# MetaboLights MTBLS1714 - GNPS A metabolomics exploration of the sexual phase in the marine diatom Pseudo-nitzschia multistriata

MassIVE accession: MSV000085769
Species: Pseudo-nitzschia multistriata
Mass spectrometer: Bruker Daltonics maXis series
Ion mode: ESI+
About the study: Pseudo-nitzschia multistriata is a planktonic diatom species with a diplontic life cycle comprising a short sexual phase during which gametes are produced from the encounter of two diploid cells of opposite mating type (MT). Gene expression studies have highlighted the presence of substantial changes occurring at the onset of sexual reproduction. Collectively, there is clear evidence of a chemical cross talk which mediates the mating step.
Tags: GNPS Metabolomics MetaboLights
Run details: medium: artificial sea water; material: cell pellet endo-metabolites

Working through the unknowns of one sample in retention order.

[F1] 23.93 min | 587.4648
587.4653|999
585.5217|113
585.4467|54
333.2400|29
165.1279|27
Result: Ion formula C35H64NaO5+; adduct and structure open. A better scan would help confirm this.

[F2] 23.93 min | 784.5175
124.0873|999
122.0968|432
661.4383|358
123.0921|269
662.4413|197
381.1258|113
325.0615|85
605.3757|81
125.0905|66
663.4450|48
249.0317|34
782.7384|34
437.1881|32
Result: Fragments with one fitting formula: 124.0873 C6H10N3+, 123.0921 C7H11N2+, 122.0968 C8H12N+.

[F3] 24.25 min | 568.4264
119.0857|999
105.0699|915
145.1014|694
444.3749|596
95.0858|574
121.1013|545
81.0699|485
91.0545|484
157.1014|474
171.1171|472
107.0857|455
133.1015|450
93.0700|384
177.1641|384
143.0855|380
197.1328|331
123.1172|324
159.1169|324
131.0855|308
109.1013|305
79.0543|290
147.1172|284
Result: Fragments with one fitting formula: 171.1171 C13H15+, 159.1169 C12H15+, 157.1014 C12H13+, 147.1172 C11H15+, 145.1014 C11H13+, 143.0855 C11H11+, 133.1015 C10H13+, 131.0855 C10H11+, 123.1172 C9H15+, 121.1013 C9H13+, 119.0857 C9H11+, 109.1013 C8H13+, 107.0857 C8H11+, 105.0699 C8H9+, 95.0858 C7H11+, 93.0700 C7H9+, 91.0545 C7H7+, 81.0699 C6H9+, 79.0543 C6H7+. Possible markers: 91.0545 (benzyl or tropylium). Tentative formulas, best first: C38H54N3O+ (score 0.28, explains 100%).
